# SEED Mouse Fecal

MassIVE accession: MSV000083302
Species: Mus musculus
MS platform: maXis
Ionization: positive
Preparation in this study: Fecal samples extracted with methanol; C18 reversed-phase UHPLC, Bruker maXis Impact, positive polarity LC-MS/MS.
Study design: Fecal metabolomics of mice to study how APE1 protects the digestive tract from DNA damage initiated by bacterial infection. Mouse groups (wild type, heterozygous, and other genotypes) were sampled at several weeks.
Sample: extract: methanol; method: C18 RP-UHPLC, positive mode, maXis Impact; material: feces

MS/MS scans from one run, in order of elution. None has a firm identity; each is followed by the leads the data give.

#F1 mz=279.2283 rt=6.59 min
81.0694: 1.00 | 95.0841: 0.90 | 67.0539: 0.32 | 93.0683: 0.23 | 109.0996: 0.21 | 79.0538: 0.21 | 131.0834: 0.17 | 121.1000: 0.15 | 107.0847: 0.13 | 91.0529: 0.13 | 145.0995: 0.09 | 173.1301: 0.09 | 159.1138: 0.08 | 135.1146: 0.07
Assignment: Tentative formulas, best first: C13H31N2O4+, score 0.22. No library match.

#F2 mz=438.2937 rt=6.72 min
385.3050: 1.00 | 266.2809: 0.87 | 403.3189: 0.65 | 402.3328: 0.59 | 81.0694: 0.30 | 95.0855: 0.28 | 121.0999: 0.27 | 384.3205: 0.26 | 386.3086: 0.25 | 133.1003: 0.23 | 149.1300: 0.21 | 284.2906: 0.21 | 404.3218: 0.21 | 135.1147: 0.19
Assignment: Tentative composition C21H45NO6P+.

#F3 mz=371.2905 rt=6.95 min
371.2908: 1.00 <C25H39O2+ (precursor)> | 147.1147: 0.90 <C11H15+> | 135.1149: 0.79 <C10H15+> | 161.1306: 0.77 <C12H17+> | 149.1307: 0.69 <C11H17+> | 133.0987: 0.66 <C10H13+> | 95.0844: 0.57 <C7H11+> | 107.0846: 0.56 <C8H11+> | 215.1770: 0.56 <C16H23+> | 121.0995: 0.53 <C9H13+> | 119.0843: 0.52 <C9H11+> | 109.0996: 0.47 <C8H13+> | 187.1455: 0.43 <C14H19+> | 175.1458: 0.43 <C13H19+>
Assignment: [M+H-2H2O]+ of C25H42O4; probably Methyl Deoxycholate, COC(=O)CCC(C)C1CCC2C3CCC4CC(O)CCC4(C)C3CC(O)C12C or a near isomer. Likely class: Steroids and steroid derivatives.
Chance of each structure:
- Methyl Deoxycholate, COC(=O)CCC(C)C1CCC2C3CCC4CC(O)CCC4(C)C3CC(O)C12C as [M+H-2H2O]+, p=42%
- COC(=O)CCC(C)C1CCC2C3C(O)CC4CC(O)CCC4(C)C3CCC12C as [M+H-2H2O]+, p=6%
- COC(=O)CCC(C)C1CCC2C3CCC4C=CCCC4(C)C3CC(O)C12C as [M+H-H2O]+, p=5%
- COC(=O)CCC(C)C1CCC2C3CCC4CC(O)CCC4(C)C3C(O)CC12C as [M+H-2H2O]+, p=5%
- CC(CCC(=O)O)C1(C)CCC2C3C(O)CC4CC(O)CCC4(C)C3CCC21C as [M+H-2H2O]+, p=3%
- none of these, p=39%

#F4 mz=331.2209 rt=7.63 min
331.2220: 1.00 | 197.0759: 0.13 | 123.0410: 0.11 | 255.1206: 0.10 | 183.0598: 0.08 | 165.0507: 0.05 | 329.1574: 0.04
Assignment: The ion is C19H32NaO3+. Another ion of the same compound would help confirm this.

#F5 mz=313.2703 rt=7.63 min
95.0846: 1.00 <C7H11+> | 109.0999: 0.80 <C8H13+> | 81.0693: 0.60 <C6H9+> | 107.0838: 0.59 <C8H11+> | 133.0997: 0.58 <C10H13+> | 121.0998: 0.53 <C9H13+> | 93.0691: 0.48 <C7H9+> | 83.0846: 0.45 <C6H11+> | 135.1142: 0.43 | 147.1149: 0.41 <C11H15+> | 149.1300: 0.39 <C11H17+> | 119.0843: 0.37 <C9H11+> | 97.0994: 0.37 <C7H13+> | 123.1144: 0.32 <C9H15+>
Assignment: C19H37O3+; most likely C19H36O3 as [M+H]+. No structure assigned.

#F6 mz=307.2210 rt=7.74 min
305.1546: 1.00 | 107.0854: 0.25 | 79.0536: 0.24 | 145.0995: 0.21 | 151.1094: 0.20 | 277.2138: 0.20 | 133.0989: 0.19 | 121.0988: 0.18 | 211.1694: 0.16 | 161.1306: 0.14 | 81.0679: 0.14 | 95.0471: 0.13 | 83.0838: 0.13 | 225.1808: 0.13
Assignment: By mass alone: 107.0854 C8H11+, 83.0838 C6H11+. No formula scored well. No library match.
